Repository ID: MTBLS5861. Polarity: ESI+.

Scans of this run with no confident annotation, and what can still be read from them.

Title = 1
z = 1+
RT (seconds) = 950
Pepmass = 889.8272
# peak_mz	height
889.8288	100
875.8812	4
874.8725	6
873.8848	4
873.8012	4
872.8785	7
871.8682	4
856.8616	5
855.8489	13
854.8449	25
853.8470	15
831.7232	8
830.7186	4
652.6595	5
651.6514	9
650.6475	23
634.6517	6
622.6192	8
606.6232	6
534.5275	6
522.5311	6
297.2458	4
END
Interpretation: Losses from the precursor: HCl to 853.8470. Formula: undetermined. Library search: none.

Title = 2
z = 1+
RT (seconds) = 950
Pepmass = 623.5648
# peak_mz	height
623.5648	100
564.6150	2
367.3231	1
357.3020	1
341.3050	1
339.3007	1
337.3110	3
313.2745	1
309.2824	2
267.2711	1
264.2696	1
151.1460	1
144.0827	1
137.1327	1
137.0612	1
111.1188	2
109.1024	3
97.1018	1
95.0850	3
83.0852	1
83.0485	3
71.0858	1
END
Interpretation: Best ion formula, uncertain: C39H75O5+.
Peak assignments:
71.0858: C5H11+
83.0485: C5H7O+
83.0852: C6H11+
95.0850: C7H11+
97.1018: C7H13+
109.1024: C8H13+
137.0612: C8H9O2+
137.1327: C10H17+
313.2745: C19H37O3+
337.3110: C22H41O2+
341.3050: C21H41O3+
357.3020: C21H41O4+
367.3231: C23H43O3+
623.5648: C39H75O5+ (precursor)

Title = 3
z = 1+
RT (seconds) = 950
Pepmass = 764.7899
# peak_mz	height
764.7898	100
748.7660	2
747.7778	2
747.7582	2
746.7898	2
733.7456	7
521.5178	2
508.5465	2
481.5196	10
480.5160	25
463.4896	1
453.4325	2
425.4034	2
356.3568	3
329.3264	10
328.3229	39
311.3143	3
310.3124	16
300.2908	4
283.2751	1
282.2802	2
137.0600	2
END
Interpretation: Best ion formula, uncertain: C50H102NO3+.
Peak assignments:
282.2802: C18H36NO+
300.2908: C18H38NO2+
310.3124: C20H40NO+
328.3229: C20H42NO2+
453.4325: C29H57O3+
480.5160: C32H66NO+
508.5465: C34H70NO+
733.7456: C49H97O3+ (loss of CH5N)
747.7582: C50H99O3+ (loss of NH3)
764.7898: C50H102NO3+ (precursor)

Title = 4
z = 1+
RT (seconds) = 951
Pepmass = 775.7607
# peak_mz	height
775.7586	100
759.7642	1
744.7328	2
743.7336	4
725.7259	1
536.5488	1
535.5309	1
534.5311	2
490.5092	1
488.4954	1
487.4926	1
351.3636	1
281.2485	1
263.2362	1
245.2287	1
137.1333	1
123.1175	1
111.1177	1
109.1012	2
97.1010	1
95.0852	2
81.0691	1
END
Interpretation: Losses from the precursor: CH4O to 743.7336. By mass alone: 137.1333 C10H17+, 123.1175 C9H15+, 111.1177 C8H15+, 109.1012 C8H13+, 97.1010 C7H13+, 95.0852 C7H11+. Formula: undetermined. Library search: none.

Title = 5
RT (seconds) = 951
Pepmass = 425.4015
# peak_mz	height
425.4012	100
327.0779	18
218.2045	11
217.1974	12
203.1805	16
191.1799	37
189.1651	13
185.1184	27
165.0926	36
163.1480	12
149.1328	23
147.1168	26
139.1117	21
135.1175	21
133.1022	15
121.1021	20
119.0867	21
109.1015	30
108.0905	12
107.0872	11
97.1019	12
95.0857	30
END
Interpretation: Formula candidates: C27H53O3+ (score 0.85, explains 84%). The first would be C27H52O3 as [M+H]+. If C27H53O3+: fragment formulas: 203.1805 C15H23+, 191.1799 C14H23+, 189.1651 C14H21+, 185.1184 C10H17O3+, 163.1480 C12H19+, 149.1328 C11H17+, 147.1168 C11H15+, 139.1117 C9H15O+, 135.1175 C10H15+, 133.1022 C10H13+, 121.1021 C9H13+, 119.0867 C9H11+, 109.1015 C8H13+, 97.1019 C7H13+, 95.0857 C7H11+. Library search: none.

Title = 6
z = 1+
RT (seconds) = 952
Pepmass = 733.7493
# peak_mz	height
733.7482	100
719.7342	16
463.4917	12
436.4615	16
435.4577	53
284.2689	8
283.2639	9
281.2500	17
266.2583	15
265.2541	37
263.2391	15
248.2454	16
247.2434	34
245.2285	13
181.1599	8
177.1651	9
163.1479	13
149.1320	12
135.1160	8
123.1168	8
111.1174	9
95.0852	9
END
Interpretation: Formula candidates: C49H97O3+ (score 0.89, explains 81%). The first would be C49H96O3 as [M+H]+. If C49H97O3+: fragment formulas: 719.7342 C48H95O3+, 463.4917 C32H63O+, 435.4577 C30H59O+, 283.2639 C18H35O2+, 281.2500 C18H33O2+, 265.2541 C18H33O+, 263.2391 C18H31O+, 247.2434 C18H31+, 245.2285 C18H29+, 181.1599 C12H21O+, 177.1651 C13H21+, 163.1479 C12H19+, 149.1320 C11H17+, 123.1168 C9H15+, 111.1174 C8H15+, 95.0852 C7H11+. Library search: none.

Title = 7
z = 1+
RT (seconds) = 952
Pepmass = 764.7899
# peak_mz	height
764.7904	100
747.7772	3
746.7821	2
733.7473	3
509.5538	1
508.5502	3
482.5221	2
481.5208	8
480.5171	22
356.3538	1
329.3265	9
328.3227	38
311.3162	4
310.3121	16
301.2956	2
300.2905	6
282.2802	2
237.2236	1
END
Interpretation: Tentatively the lipid Cer 50:0;O2 (C50H101NO3, [M+H]+).
Peak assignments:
282.2802: C18H36NO+
300.2905: C18H38NO2+
310.3121: C20H40NO+
328.3227: C20H42NO2+
480.5171: C32H66NO+
508.5502: C34H70NO+
733.7473: C49H97O3+ (loss of CH5N)
746.7821: C50H100NO2+ (loss of H2O)
764.7904: C50H102NO3+ (precursor)

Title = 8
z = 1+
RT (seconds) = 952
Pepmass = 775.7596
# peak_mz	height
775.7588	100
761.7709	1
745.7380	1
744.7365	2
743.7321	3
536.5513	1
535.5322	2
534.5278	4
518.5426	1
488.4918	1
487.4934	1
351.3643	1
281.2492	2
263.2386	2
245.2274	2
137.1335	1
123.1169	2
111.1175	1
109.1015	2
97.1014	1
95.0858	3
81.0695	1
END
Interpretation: Losses from the precursor: CH4O to 743.7321. By mass alone: 137.1335 C10H17+, 123.1169 C9H15+, 111.1175 C8H15+, 109.1015 C8H13+, 97.1014 C7H13+, 95.0858 C7H11+, 81.0695 C6H9+. Formula: undetermined. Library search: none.

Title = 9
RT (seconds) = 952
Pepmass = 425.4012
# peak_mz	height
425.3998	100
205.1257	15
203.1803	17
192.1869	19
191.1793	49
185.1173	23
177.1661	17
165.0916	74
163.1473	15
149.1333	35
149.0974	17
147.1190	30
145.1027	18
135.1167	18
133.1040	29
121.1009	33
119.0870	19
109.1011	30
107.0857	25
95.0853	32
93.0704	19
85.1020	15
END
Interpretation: Best ion formula, uncertain: C27H53O3+.
Peak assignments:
85.1020: C6H13+
93.0704: C7H9+
95.0853: C7H11+
107.0857: C8H11+
109.1011: C8H13+
119.0870: C9H11+
121.1009: C9H13+
135.1167: C10H15+
145.1027: C11H13+
149.0974: C10H13O+
149.1333: C11H17+
185.1173: C10H17O3+
191.1793: C14H23+
203.1803: C15H23+
425.3998: C27H53O3+ (precursor)

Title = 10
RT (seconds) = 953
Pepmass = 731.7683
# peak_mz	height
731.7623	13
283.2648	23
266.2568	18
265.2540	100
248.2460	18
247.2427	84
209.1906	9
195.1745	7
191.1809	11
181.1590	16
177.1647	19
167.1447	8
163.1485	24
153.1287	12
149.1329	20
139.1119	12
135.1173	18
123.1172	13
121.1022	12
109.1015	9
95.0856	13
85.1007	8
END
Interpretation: [M+H]+ of C50H98O2; a weak lead is dotriacontan-15-yl (Z)-octadec-9-enoate, CCCCCCCCC=CCCCCCCCC(=O)OC(CCCCCCCCCCCCCC)CCCCCCCCCCCCCCCCC or something close to it.
Structure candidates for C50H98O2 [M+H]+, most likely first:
29-methylhentriacontyl (Z)-octadec-9-enoate, CCCCCCCCC=CCCCCCCCC(=O)OCCCCCCCCCCCCCCCCCCCCCCCCCCCCC(C)CC: 0.09
dotriacontan-15-yl (Z)-octadec-9-enoate, CCCCCCCCC=CCCCCCCCC(=O)OC(CCCCCCCCCCCCCC)CCCCCCCCCCCCCCCCC: 0.04
dotriacontyl (Z)-octadec-9-enoate, CCCCCCCCC=CCCCCCCCC(=O)OCCCCCCCCCCCCCCCCCCCCCCCCCCCCCCCC: 0.04
not listed: 0.83
Peak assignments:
85.1007: C6H13+
95.0856: C7H11+
109.1015: C8H13+
121.1022: C9H13+
123.1172: C9H15+
135.1173: C10H15+
139.1119: C9H15O+
149.1329: C11H17+
153.1287: C10H17O+
163.1485: C12H19+
167.1447: C11H19O+
177.1647: C13H21+
181.1590: C12H21O+
191.1809: C14H23+
195.1745: C13H23O+
209.1906: C14H25O+
247.2427: C18H31+
265.2540: C18H33O+
283.2648: C18H35O2+
731.7623: C50H99O2+ (precursor)

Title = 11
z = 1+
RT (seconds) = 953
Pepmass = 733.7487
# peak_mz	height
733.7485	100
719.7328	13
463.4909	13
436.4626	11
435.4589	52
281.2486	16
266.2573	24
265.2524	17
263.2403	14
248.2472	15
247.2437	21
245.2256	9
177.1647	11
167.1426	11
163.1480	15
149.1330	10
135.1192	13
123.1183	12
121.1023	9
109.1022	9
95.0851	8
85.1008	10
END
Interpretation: By mass alone: 163.1480 C12H19+, 149.1330 C11H17+, 123.1183 C9H15+, 121.1023 C9H13+, 109.1022 C8H13+, 85.1008 C6H13+. Formula: undetermined. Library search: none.

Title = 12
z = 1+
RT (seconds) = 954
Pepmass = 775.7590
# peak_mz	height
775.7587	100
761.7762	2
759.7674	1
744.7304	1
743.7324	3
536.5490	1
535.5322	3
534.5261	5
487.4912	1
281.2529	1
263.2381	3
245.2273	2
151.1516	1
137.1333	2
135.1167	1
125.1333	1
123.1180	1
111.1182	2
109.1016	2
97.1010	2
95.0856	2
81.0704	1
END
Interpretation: Losses from the precursor: CH4O to 743.7324. By mass alone: 137.1333 C10H17+, 135.1167 C10H15+, 125.1333 C9H17+, 123.1180 C9H15+, 111.1182 C8H15+, 109.1016 C8H13+, 97.1010 C7H13+, 95.0856 C7H11+, 81.0704 C6H9+. Formula: undetermined. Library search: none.

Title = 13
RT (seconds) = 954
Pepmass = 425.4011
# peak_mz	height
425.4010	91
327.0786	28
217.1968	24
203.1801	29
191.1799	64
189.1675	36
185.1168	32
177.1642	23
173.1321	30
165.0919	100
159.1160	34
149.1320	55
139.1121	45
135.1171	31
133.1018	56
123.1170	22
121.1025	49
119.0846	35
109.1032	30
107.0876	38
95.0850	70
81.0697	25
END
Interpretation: Formula candidates: C27H53O3+ (score 0.82, explains 73%). The first would be C27H52O3 as [M+H]+. If C27H53O3+: fragment formulas: 217.1968 C16H25+, 203.1801 C15H23+, 191.1799 C14H23+, 185.1168 C10H17O3+, 177.1642 C13H21+, 173.1321 C13H17+, 149.1320 C11H17+, 139.1121 C9H15O+, 135.1171 C10H15+, 133.1018 C10H13+, 123.1170 C9H15+, 121.1025 C9H13+, 95.0850 C7H11+, 81.0697 C6H9+. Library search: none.

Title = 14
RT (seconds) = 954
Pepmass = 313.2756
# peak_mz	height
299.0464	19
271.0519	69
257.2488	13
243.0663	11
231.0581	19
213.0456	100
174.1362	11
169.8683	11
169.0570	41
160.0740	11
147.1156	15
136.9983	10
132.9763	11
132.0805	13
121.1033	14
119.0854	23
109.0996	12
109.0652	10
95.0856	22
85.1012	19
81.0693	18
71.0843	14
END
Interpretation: Best ion formula, uncertain: C19H37O3+. A better scan would help confirm this. Some main peaks are unassigned, so the spectrum may be mixed.

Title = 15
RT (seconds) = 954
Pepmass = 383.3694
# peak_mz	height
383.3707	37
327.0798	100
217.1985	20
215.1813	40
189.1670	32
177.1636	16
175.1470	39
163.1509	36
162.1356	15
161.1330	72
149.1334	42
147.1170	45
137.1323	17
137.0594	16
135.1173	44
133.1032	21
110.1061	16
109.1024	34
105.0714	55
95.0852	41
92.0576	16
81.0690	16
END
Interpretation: Best ion formula, uncertain: C28H47+.

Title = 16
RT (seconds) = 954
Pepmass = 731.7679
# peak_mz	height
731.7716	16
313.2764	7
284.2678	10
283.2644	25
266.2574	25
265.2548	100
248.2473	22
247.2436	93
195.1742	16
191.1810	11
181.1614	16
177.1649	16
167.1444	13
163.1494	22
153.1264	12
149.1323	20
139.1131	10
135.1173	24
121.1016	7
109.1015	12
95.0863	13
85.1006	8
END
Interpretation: [M+H]+ of C50H98O2; a weak lead is dotriacontan-15-yl (Z)-octadec-9-enoate, CCCCCCCCC=CCCCCCCCC(=O)OC(CCCCCCCCCCCCCC)CCCCCCCCCCCCCCCCC or something close to it.
Structure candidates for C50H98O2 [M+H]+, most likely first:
29-methylhentriacontyl (Z)-octadec-9-enoate, CCCCCCCCC=CCCCCCCCC(=O)OCCCCCCCCCCCCCCCCCCCCCCCCCCCCC(C)CC: 0.09
dotriacontan-15-yl (Z)-octadec-9-enoate, CCCCCCCCC=CCCCCCCCC(=O)OC(CCCCCCCCCCCCCC)CCCCCCCCCCCCCCCCC: 0.04
dotriacontyl (Z)-octadec-9-enoate, CCCCCCCCC=CCCCCCCCC(=O)OCCCCCCCCCCCCCCCCCCCCCCCCCCCCCCCC: 0.04
not listed: 0.83
Peak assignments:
85.1006: C6H13+
95.0863: C7H11+
109.1015: C8H13+
121.1016: C9H13+
135.1173: C10H15+
139.1131: C9H15O+
149.1323: C11H17+
163.1494: C12H19+
167.1444: C11H19O+
177.1649: C13H21+
191.1810: C14H23+
195.1742: C13H23O+
247.2436: C18H31+
265.2548: C18H33O+
283.2644: C18H35O2+
731.7716: C50H99O2+ (precursor)

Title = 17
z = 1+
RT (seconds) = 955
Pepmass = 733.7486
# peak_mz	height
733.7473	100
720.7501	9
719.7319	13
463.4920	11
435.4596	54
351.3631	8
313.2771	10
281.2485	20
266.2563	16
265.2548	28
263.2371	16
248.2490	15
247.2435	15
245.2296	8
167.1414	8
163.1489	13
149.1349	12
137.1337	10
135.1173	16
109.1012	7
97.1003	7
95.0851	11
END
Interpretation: Formula candidates: C49H97O3+ (score 0.73, explains 65%). The first would be C49H96O3 as [M+H]+. If C49H97O3+: main product ions: 719.7319 C48H95O3+, 463.4920 C32H63O+, 435.4596 C30H59O+, 351.3631 C24H47O+, 281.2485 C18H33O2+, 265.2548 C18H33O+, 263.2371 C18H31O+, 247.2435 C18H31+, 163.1489 C12H19+, 137.1337 C10H17+, 135.1173 C10H15+, 109.1012 C8H13+, 95.0851 C7H11+. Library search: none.

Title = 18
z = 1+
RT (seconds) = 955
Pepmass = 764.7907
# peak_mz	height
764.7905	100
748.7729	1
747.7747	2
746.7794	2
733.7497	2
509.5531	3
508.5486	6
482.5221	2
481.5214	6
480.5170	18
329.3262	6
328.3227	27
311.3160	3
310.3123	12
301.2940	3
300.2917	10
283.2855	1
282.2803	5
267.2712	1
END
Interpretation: Tentatively the lipid Cer 50:0;O2 (C50H101NO3, [M+H]+).
Peak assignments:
282.2803: C18H36NO+
300.2917: C18H38NO2+
310.3123: C20H40NO+
328.3227: C20H42NO2+
480.5170: C32H66NO+
508.5486: C34H70NO+
733.7497: C49H97O3+ (loss of CH5N)
746.7794: C50H100NO2+ (loss of H2O)
764.7905: C50H102NO3+ (precursor)

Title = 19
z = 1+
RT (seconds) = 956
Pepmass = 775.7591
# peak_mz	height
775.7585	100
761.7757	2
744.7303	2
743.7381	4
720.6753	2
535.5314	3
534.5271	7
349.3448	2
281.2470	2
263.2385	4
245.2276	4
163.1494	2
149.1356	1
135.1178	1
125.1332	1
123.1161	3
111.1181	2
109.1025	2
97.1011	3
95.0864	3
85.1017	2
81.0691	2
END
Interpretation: By mass alone: 163.1494 C12H19+, 135.1178 C10H15+, 125.1332 C9H17+, 111.1181 C8H15+, 109.1025 C8H13+, 97.1011 C7H13+, 95.0864 C7H11+, 85.1017 C6H13+. Formula: undetermined. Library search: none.

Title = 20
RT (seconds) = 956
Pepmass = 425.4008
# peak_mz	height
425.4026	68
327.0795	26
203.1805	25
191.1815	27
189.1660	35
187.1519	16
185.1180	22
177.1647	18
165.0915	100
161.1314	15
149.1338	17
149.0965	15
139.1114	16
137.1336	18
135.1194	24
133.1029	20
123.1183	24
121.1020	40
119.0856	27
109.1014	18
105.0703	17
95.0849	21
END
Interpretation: By mass alone: 149.1338 C11H17+, 137.1336 C10H17+, 123.1183 C9H15+, 121.1020 C9H13+, 119.0856 C9H11+, 109.1014 C8H13+, 105.0703 C8H9+. Formula: undetermined. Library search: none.

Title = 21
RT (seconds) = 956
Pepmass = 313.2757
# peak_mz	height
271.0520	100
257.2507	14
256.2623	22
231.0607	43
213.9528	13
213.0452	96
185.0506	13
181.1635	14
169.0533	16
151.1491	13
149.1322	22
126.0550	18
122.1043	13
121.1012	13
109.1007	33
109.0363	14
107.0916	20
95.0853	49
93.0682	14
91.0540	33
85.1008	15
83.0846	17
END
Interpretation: Best ion formula, uncertain: C19H37O3+. Some main peaks are unassigned, so the spectrum may be mixed.

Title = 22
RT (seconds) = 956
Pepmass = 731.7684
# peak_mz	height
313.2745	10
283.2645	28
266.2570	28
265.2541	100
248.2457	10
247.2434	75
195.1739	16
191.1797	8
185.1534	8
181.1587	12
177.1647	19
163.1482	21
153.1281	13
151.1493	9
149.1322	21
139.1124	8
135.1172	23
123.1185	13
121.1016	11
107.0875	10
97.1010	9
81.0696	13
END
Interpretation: [M+H]+ of C50H98O2; a weak lead is dotriacontan-15-yl (Z)-octadec-9-enoate, CCCCCCCCC=CCCCCCCCC(=O)OC(CCCCCCCCCCCCCC)CCCCCCCCCCCCCCCCC or something close to it.
Structure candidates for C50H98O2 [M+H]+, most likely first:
29-methylhentriacontyl (Z)-octadec-9-enoate, CCCCCCCCC=CCCCCCCCC(=O)OCCCCCCCCCCCCCCCCCCCCCCCCCCCCC(C)CC: 0.09
dotriacontan-15-yl (Z)-octadec-9-enoate, CCCCCCCCC=CCCCCCCCC(=O)OC(CCCCCCCCCCCCCC)CCCCCCCCCCCCCCCCC: 0.04
dotriacontyl (Z)-octadec-9-enoate, CCCCCCCCC=CCCCCCCCC(=O)OCCCCCCCCCCCCCCCCCCCCCCCCCCCCCCCC: 0.04
not listed: 0.83
Peak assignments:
81.0696: C6H9+
97.1010: C7H13+
121.1016: C9H13+
135.1172: C10H15+
139.1124: C9H15O+
149.1322: C11H17+
151.1493: C11H19+
153.1281: C10H17O+
163.1482: C12H19+
177.1647: C13H21+
181.1587: C12H21O+
185.1534: C11H21O2+
191.1797: C14H23+
195.1739: C13H23O+
247.2434: C18H31+
265.2541: C18H33O+
283.2645: C18H35O2+
